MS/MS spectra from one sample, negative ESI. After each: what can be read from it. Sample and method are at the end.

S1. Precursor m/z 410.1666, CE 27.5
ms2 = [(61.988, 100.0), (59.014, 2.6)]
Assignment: Tentative composition C16H28NO11-. Estimated probability 0.55.

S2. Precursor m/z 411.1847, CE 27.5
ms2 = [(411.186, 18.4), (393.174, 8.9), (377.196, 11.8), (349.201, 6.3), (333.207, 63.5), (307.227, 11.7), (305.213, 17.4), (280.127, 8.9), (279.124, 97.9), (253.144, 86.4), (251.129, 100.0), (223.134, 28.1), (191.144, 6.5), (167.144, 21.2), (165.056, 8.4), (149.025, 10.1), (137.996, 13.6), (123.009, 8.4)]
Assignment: Ranked ion formulas (unconfirmed): C21H31O6S- (score 0.56, explains 87%). If right, neutral C21H32O6S, [M-H]-. Assuming C21H31O6S-: fragments: 393.174 C21H29O5S-, 377.196 C21H29O6-, 349.201 C20H29O5-, 333.207 C20H29O4-, 305.213 C19H29O3-, 279.124 C15H19O5-, 253.144 C14H21O4-, 251.129 C14H19O4-, 223.134 C13H19O3-, 191.144 C13H19O-, 167.144 C11H19O-, 165.056 C9H9O3-, 149.025 C8H5O3-.

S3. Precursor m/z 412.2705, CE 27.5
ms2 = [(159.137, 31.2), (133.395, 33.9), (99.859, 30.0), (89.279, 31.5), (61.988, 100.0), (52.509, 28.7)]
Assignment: The ion is C22H38NO6-. Much of the strong signal is not assigned to this ion.

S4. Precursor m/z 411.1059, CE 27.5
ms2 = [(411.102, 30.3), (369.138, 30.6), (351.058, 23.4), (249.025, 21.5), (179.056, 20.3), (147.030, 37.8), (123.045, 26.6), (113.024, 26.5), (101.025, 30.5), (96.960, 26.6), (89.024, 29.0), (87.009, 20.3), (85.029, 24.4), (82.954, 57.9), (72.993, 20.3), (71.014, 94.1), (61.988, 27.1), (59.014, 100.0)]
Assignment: Fragments with one fitting formula: 147.030 C5H7O5-, 123.045 C7H7O2-, 113.024 C5H5O3-, 101.025 C4H5O3-, 89.024 C3H5O3-, 87.009 C3H3O3-, 85.029 C4H5O2-, 72.993 C2HO3-, 71.014 C3H3O2-, 59.014 C2H3O2-.

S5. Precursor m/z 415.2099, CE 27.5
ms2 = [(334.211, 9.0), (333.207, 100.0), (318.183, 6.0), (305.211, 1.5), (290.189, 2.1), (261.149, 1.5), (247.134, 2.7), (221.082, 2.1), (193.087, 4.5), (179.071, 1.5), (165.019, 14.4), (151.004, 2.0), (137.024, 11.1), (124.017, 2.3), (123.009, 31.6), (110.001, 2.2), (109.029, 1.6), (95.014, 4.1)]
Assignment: Unknown.

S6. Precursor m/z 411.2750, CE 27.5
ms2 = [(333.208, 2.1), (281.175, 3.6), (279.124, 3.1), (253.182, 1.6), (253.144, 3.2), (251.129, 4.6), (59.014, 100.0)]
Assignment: C23H39O6-; most likely C23H40O6 as [M-H]-. No structure assigned. Estimated probability 0.87.
Fragment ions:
- 251.129 = C14H19O4-
- 59.014 = C2H3O2-

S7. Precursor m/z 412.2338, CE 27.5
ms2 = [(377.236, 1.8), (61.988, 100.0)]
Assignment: The ion is C21H34NO7-. Estimated probability 0.90.

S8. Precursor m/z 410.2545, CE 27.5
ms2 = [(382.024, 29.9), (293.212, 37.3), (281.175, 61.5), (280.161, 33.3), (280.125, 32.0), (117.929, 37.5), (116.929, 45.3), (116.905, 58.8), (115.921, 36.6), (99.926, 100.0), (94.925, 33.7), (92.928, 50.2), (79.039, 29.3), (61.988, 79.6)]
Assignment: Tentative composition C22H36NO6-. Much of the strong signal is not assigned to this ion.

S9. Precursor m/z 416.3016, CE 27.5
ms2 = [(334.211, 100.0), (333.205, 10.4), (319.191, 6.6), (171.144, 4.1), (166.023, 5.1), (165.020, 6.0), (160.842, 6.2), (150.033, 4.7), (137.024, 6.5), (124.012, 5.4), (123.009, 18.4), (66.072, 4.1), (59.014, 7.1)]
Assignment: Fragments with one fitting formula: 137.024 C7H5O3-, 59.014 C2H3O2-.

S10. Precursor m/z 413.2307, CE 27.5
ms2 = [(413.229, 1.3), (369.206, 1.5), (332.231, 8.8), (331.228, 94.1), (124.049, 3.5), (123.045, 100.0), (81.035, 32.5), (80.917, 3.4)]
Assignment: Fragments with one fitting formula: 123.045 C7H7O2-, 81.035 C5H5O-.

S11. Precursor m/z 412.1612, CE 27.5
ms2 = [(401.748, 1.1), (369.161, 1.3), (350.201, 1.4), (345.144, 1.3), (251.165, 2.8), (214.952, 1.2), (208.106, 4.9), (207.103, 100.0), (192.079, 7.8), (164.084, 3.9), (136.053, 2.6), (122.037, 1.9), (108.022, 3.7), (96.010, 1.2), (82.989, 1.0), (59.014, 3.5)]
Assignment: Ranked ion formulas (unconfirmed): C19H26NO9- (score 0.82, explains 74%). If right, neutral C19H27NO9, [M-H]-.

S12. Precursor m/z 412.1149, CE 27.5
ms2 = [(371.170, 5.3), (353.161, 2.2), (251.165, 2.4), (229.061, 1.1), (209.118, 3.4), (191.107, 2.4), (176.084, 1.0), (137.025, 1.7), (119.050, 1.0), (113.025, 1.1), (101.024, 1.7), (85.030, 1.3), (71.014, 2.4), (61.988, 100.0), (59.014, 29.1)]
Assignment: Fragments with one fitting formula: 59.014 C2H3O2-. Ranked ion formulas (unconfirmed): C20H18N3O7- (score 0.74, explains 81%).

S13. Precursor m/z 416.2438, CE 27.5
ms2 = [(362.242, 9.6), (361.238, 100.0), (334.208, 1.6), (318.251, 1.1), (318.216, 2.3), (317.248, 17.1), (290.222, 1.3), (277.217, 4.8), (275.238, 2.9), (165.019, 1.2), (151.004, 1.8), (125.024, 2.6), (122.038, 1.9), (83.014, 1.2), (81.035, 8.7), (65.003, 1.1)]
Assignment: Tentative composition C24H34NO5-. Estimated probability 0.63.
Fragment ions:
- 361.238 = C22H33O4-
- 317.248 = C21H33O2-
- 277.217 = C18H29O2-
- 81.035 = C5H5O-
Ranked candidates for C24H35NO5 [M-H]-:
- Decoquinate, CCCCCCCCCCOc1cc2c(O)c(C(=O)OCC)cnc2cc1OCC, p=16%
- other, p=84%

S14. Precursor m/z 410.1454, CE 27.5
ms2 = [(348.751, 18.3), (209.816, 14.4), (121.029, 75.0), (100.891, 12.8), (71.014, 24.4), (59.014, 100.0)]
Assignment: Ranked ion formulas (unconfirmed): C19H24NO9- (score 0.76, explains 67%). If right, neutral C19H25NO9, [M-H]-. Assuming C19H24NO9-: assigned ions: 121.029 C7H5O2-, 71.014 C3H3O2-, 59.014 C2H3O2-.

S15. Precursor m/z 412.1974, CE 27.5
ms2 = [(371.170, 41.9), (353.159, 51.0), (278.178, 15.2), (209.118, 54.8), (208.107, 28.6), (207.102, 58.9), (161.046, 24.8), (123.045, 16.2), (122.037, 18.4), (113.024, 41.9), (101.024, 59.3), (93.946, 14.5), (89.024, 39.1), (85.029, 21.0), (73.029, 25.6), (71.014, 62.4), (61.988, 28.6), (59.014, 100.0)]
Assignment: Precursor loses C8H13NO5 to 209.118. Fragments with one fitting formula: 161.046 C6H9O5-, 123.045 C7H7O2-, 122.037 C5H4N3O-, 113.024 C5H5O3-, 101.024 C4H5O3-, 89.024 C3H5O3-, 85.029 C4H5O2-, 73.029 C3H5O2-, 71.014 C3H3O2-, 59.014 C2H3O2-.

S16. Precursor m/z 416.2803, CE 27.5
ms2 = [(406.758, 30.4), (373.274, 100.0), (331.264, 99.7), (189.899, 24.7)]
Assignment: The ion is C25H38NO4-.

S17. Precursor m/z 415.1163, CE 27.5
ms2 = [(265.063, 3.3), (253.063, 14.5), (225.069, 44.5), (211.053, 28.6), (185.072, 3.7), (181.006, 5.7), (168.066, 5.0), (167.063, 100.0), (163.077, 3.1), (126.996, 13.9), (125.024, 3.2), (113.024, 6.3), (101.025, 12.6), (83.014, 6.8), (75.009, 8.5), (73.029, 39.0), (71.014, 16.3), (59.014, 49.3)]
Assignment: C19H24ClO8-; most likely C19H25ClO8 as [M-H]-. No structure assigned. Estimated probability 0.74.
Fragment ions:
- 253.063 = C13H14ClO3-
- 225.069 = C12H14ClO2-
- 211.053 = C11H12ClO2-
- 181.006 = C9H6ClO2-
- 167.063 = C10H12Cl-
- 126.996 = C6H4ClO-
- 113.024 = C5H5O3-
- 101.025 = C4H5O3-
- 83.014 = C4H3O2-
- 75.009 = C2H3O3-
- 73.029 = C3H5O2-
- 71.014 = C3H3O2-
- 59.014 = C2H3O2-

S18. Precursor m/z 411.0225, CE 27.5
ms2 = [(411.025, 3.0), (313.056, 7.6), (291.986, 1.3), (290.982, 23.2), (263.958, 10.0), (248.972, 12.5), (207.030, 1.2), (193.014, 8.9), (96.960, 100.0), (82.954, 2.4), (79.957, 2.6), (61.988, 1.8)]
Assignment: Reads as inorganic or metal-containing ion. Estimated probability 0.65.

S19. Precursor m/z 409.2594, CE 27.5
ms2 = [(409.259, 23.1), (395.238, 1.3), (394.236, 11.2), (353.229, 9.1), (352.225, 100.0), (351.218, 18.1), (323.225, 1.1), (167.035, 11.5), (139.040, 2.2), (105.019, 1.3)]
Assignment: Tentative composition C23H37O6-. Estimated probability 0.85.
Fragment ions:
- 409.259 = C23H37O6- precursor
- 394.236 = C22H34O6-•
- 352.225 = C20H32O5-•
- 351.218 = C20H31O5-
- 167.035 = C8H7O4-

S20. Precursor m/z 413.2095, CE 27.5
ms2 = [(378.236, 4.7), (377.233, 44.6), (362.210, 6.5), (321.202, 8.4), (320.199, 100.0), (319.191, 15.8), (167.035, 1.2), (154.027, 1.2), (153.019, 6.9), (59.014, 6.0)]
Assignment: Tentative composition C22H34ClO5-. Estimated probability 0.81.
Fragment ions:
- 377.233 = C22H33O5-
- 320.199 = C19H28O4-•
- 319.191 = C19H27O4-
- 153.019 = C7H5O4-
- 59.014 = C2H3O2-

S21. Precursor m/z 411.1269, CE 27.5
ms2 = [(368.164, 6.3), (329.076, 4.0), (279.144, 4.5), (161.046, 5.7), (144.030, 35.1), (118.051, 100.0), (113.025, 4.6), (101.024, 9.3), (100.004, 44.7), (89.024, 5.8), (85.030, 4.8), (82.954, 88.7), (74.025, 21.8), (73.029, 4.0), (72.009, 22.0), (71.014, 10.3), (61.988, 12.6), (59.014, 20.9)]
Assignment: Tentative composition C15H19N6O8-. Estimated probability 0.58.
Fragment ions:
- 161.046 = C6H9O5-
- 144.030 = C5H6NO4-
- 118.051 = C4H8NO3-
- 113.025 = C5H5O3-
- 101.024 = C4H5O3-
- 100.004 = C3H2NO3-
- 89.024 = C3H5O3-
- 85.030 = C4H5O2-
- 74.025 = C2H4NO2-
- 73.029 = C3H5O2-
- 72.009 = C2H2NO2-
- 71.014 = C3H3O2-
- 59.014 = C2H3O2-

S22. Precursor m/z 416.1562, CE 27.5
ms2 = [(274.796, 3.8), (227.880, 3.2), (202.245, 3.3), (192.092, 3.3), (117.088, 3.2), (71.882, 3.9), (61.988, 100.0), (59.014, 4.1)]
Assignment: Tentative composition C18H26NO10-. Estimated probability 0.73.
Fragment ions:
- 59.014 = C2H3O2-

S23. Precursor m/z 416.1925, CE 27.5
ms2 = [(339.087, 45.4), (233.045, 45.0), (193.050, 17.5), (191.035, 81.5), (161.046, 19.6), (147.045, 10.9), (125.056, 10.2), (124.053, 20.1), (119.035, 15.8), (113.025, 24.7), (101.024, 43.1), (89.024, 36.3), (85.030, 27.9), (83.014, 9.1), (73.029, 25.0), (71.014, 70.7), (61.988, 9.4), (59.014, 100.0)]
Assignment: Tentative composition C19H30NO9-. Estimated probability 0.84.
Fragment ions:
- 193.050 = C10H9O4-
- 191.035 = C10H7O4-
- 161.046 = C6H9O5-
- 147.045 = C9H7O2-
- 124.053 = C7H8O2-•
- 119.035 = C4H7O4-
- 113.025 = C5H5O3-
- 101.024 = C4H5O3-
- 89.024 = C3H5O3-
- 85.030 = C4H5O2-
- 83.014 = C4H3O2-
- 73.029 = C3H5O2-
- 71.014 = C3H3O2-
- 59.014 = C2H3O2-

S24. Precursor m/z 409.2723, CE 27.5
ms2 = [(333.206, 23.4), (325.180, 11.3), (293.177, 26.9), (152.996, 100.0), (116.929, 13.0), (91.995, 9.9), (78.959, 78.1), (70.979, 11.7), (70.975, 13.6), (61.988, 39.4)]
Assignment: Tentative composition C20H42O6P-. Estimated probability 0.73.
Fragment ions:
- 152.996 = C3H6O5P-
- 78.959 = O3P-

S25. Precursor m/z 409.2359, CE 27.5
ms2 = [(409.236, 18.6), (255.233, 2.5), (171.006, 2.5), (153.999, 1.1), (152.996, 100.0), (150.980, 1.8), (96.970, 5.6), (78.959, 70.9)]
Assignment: Likely the lipid LPA 16:0 (C19H39O7P, [M-H]-). Estimated probability 0.84.
Fragment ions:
- 409.236 = C19H38O7P- precursor
- 152.996 = C3H6O5P-
- 96.970 = H2O4P-
- 78.959 = O3P-

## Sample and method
Species named by the depositors: Ardisia japonica
Instrument: Q Exactive
Study: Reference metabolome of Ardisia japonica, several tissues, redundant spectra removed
